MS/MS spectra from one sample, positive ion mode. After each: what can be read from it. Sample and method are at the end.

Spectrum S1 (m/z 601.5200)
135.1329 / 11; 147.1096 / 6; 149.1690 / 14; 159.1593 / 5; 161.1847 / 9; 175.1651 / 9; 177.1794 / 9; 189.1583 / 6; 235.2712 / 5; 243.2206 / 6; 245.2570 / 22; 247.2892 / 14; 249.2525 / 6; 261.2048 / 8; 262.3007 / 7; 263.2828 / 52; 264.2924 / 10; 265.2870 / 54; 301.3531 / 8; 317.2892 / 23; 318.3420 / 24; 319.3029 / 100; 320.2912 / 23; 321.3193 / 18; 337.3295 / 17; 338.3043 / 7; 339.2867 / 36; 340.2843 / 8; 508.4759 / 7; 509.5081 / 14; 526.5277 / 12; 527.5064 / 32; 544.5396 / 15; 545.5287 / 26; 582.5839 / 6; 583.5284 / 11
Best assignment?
Tentative composition C39H69O4+. Elutes at 1646 s.

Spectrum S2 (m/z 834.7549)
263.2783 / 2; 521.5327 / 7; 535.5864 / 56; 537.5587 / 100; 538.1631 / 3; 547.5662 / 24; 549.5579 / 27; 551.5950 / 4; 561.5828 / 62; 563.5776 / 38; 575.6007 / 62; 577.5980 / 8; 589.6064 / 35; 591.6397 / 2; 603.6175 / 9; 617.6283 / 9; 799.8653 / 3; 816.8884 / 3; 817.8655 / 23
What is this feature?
Tentative composition C52H100NO6+. Elutes at 1651 s.
Assigned peaks: 537.5587 C36H73O2+ | 563.5776 C38H75O2+

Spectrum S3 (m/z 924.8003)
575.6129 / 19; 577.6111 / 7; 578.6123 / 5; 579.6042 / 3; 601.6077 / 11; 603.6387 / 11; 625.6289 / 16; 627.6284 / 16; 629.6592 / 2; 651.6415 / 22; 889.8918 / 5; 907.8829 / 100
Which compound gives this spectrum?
Tentative composition C59H106NO6+. Some main peaks are unassigned, so the spectrum may be mixed. Elutes at 1653 s.

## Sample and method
Organism or sample type: Homo sapiens
Instrument: LTQ Velos ETD
Preparation in this study: Plasma extracted with MPLEx (chloroform/methanol 2:1); lipids analysed by UPLC CSH column, ESI positive mode, Velos-ETD Orbitrap with HCD/CID fragmentation.
Sample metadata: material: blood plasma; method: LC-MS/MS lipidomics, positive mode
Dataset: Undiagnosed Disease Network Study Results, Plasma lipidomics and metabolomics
